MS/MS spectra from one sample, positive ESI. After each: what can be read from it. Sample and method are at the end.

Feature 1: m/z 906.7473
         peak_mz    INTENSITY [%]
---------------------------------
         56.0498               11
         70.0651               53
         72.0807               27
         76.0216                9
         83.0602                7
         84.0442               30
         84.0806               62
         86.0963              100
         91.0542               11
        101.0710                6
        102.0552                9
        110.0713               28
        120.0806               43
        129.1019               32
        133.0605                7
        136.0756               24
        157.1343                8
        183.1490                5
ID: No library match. No confident formula. Fragments with one fitting formula: 136.0756 C8H10NO+, 129.1019 C6H13N2O+, 120.0806 C8H10N+, 110.0713 C5H8N3+, 102.0552 C4H8NO2+, 101.0710 C4H9N2O+, 91.0542 C7H7+, 86.0963 C5H12N+, 84.0806 C5H10N+, 84.0442 C4H6NO+, 83.0602 C4H7N2+, 72.0807 C4H10N+, 70.0651 C4H8N+, 56.0498 C3H6N+. Elutes at 344 s.

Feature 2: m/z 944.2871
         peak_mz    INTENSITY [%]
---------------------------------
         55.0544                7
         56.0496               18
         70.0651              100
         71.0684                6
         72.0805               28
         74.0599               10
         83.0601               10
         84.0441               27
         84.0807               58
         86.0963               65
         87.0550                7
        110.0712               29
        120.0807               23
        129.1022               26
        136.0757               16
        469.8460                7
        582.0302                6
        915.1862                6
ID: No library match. No confident formula. Fragments with one fitting formula: 136.0757 C8H10NO+, 129.1022 C6H13N2O+, 120.0807 C8H10N+, 110.0712 C5H8N3+, 87.0550 C3H7N2O+, 86.0963 C5H12N+, 84.0807 C5H10N+, 84.0441 C4H6NO+, 83.0601 C4H7N2+, 74.0599 C3H8NO+, 72.0805 C4H10N+, 70.0651 C4H8N+, 56.0496 C3H6N+, 55.0544 C4H7+. Elutes at 320 s.

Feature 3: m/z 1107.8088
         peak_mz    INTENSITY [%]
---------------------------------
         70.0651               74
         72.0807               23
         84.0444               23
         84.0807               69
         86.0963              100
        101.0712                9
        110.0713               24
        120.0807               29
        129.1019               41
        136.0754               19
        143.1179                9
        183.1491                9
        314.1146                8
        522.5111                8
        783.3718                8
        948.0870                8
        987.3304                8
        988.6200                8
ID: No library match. No confident formula. Fragments with one fitting formula: 143.1179 C7H15N2O+, 136.0754 C8H10NO+, 129.1019 C6H13N2O+, 120.0807 C8H10N+, 110.0713 C5H8N3+, 101.0712 C4H9N2O+, 86.0963 C5H12N+, 84.0807 C5H10N+, 84.0444 C4H6NO+, 72.0807 C4H10N+, 70.0651 C4H8N+. Elutes at 345 s.

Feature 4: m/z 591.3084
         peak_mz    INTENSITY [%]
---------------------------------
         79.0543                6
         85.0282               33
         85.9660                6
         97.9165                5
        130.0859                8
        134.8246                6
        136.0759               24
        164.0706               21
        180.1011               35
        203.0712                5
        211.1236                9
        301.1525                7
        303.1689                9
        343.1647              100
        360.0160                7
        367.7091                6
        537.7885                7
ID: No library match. No confident formula. Fragments with one fitting formula: 136.0759 C8H10NO+, 130.0859 C6H12NO2+, 85.0282 C4H5O2+, 79.0543 C6H7+. Elutes at 359 s.

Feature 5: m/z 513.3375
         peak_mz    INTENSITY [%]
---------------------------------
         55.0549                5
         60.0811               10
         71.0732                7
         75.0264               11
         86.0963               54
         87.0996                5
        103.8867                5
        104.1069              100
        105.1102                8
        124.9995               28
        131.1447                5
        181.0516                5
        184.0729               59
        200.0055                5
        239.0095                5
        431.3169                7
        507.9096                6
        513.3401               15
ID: Likely formula C24H50NO8P ([M+H]+, ion C24H51NO8P+). What was isolated is the M+1 isotope of that ion. Elutes at 427 s.

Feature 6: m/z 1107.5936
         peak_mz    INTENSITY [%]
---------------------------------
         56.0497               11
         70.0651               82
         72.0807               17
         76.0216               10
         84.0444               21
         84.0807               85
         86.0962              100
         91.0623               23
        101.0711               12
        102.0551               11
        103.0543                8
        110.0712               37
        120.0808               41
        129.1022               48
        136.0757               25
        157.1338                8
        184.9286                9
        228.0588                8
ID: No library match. No confident formula. Fragments with one fitting formula: 157.1338 C8H17N2O+, 136.0757 C8H10NO+, 129.1022 C6H13N2O+, 120.0808 C8H10N+, 110.0712 C5H8N3+, 103.0543 C8H7+, 102.0551 C4H8NO2+, 101.0711 C4H9N2O+, 86.0962 C5H12N+, 84.0807 C5H10N+, 84.0444 C4H6NO+, 72.0807 C4H10N+, 70.0651 C4H8N+, 56.0497 C3H6N+. Elutes at 340 s.

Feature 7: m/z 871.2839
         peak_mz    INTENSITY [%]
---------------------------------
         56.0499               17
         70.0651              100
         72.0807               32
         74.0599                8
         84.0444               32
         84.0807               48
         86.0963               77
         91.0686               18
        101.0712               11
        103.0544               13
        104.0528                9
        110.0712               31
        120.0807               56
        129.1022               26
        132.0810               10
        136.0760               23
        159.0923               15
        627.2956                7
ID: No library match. No confident formula. Fragments with one fitting formula: 136.0760 C8H10NO+, 132.0810 C9H10N+, 129.1022 C6H13N2O+, 120.0807 C8H10N+, 110.0712 C5H8N3+, 103.0544 C8H7+, 101.0712 C4H9N2O+, 86.0963 C5H12N+, 84.0807 C5H10N+, 84.0444 C4H6NO+, 74.0599 C3H8NO+, 72.0807 C4H10N+, 70.0651 C4H8N+, 56.0499 C3H6N+. Elutes at 320 s.

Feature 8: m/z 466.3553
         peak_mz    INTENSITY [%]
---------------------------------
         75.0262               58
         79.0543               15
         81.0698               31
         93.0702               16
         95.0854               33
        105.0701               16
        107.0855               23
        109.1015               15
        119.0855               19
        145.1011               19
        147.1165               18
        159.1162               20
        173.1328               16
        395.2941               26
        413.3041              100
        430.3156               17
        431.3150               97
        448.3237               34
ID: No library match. No confident formula. Fragments with one fitting formula: 173.1328 C13H17+, 159.1162 C12H15+, 147.1165 C11H15+, 145.1011 C11H13+, 119.0855 C9H11+, 109.1015 C8H13+, 107.0855 C8H11+, 105.0701 C8H9+, 95.0854 C7H11+, 93.0702 C7H9+, 81.0698 C6H9+, 79.0543 C6H7+. Elutes at 388 s.

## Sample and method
Species: Mus musculus
Instrument: Q Exactive
Study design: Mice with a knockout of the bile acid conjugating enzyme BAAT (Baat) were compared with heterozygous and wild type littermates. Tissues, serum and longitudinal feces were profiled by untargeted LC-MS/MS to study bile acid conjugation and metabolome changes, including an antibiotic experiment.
Run details: material: cecum; genotype: Baat knockout; extract: 70% methanol
Data set: BAAT knockout mouse metabolome
